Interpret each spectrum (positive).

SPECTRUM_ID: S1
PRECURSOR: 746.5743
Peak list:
* 184.0729/999
* 605.5532/505 C39H73O4+
* 603.5311/408 C39H71O4+
* 606.5603/397 C35H77NO4P+
* 339.2876/246 C21H39O3+
* 604.5427/210 C35H75NO4P+
* 282.2788/154 C18H36NO+
* 399.0264/139
* 185.0729/133
* 230.1506/133
* 462.9135/133
* 153.1250/128
* 607.5463/126
* 530.3378/124
$$$$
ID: Tentative composition C41H81NO8P+. Elutes at 427 s.

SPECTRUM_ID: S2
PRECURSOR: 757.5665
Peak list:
* 184.0719/999
* 757.5688/278 C45H78N2O5P+ (precursor)
* 185.0786/102
* 215.1607/71
* 98.9826/50 H4O4P+
* 372.1274/47
* 255.1663/40
* 340.3015/40 C24H38N+
* 564.5074/40
* 299.0655/40
* 87.0387/38
* 186.0810/38
* 357.0745/38
* 86.0935/37
$$$$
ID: A weak lead: SM 40:7;O2, C45H79N2O6P, [M+H-H2O]+. Elutes at 710 s.

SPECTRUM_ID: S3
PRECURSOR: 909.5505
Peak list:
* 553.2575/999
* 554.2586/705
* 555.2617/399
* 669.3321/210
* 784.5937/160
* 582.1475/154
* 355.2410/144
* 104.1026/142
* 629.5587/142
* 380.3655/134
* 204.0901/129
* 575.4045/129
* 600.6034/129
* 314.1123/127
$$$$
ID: Tentative composition C47H83NaO13P+. This scan alone may not settle the call. Elutes at 516 s.

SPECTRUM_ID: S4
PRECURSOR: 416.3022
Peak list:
* 153.0531/999
* 125.0576/295
* 135.0439/267 C8H7O2+
* 126.0620/237
* 171.0657/233 C9H7N4+
* 107.0472/224
* 154.0576/152
* 184.0720/148
* 97.0607/85
* 95.0491/82 C6H7O+
* 160.9663/75
* 133.0325/73
* 134.0364/71
* 135.0786/71
$$$$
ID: [M+NH4]+ of C23H34N4O2; probably BP1.4979, COCCC(=O)NC1CCC(CCN2CCN(c3cccc(C#N)c3)CC2)CC1 or a near isomer. Elutes at 518 s.
Ranked candidates for C23H34N4O2 [M+NH4]+: BP1.4979, COCCC(=O)NC1CCC(CCN2CCN(c3cccc(C#N)c3)CC2)CC1 0.43 | not listed 0.57

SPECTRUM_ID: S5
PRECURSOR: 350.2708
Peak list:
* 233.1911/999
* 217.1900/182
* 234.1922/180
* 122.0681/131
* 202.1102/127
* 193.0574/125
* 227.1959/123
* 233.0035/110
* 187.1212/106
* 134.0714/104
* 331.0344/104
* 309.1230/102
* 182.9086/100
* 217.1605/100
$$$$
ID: Tentative composition C21H36NO3+. This scan alone may not settle the call. Elutes at 305 s.

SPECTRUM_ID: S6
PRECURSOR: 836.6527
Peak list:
* 184.0720/999
* 836.6526/832 C49H91NO7P+ (precursor)
* 834.5924/321
* 146.9825/269 C4H4O4P+
* 252.1697/192 C11H27NO3P+
* 233.1783/190
* 185.0794/163 C9H13O4+
* 184.0008/156
* 104.1043/154
* 107.0415/147
* 833.6597/147
* 131.0291/145
* 459.2963/145
* 598.4938/145 C35H69NO4P+
$$$$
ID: Tentative composition C49H91NO7P+. Elutes at 619 s.

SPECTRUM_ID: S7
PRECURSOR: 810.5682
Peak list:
* 184.0737/999
* 547.3472/122
* 113.8898/120
* 552.4161/120 C32H59NO4P+
* 383.3159/119 C23H43O4+
* 265.1621/113 C12H25O6+
* 627.5296/105
* 673.6119/105 C44H81O4+
* 247.2056/103 C17H27O+
* 810.5565/100 C45H81NO9P+ (precursor)
* 485.3057/98
* 627.5906/98
* 124.0856/97
* 626.5054/97
$$$$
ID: Tentative composition C45H81NO9P+. This scan alone may not settle the call. Elutes at 436 s.

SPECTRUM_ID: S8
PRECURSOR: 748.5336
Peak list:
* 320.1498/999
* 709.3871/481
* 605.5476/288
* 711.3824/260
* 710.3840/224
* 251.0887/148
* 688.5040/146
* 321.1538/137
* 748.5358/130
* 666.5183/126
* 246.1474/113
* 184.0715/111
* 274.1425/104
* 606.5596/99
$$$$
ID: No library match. No formula scored well. Elutes at 689 s.

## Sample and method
Study organism: Homo sapiens
MS platform: maXis
Preparation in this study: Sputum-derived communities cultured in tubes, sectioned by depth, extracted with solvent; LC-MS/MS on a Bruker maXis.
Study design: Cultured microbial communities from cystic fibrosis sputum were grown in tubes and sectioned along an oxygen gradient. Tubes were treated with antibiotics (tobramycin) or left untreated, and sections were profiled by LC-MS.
Run details: material: sputum culture section
Title: 3D WinCF Tubes
Tags: cystic fibrosis
MassIVE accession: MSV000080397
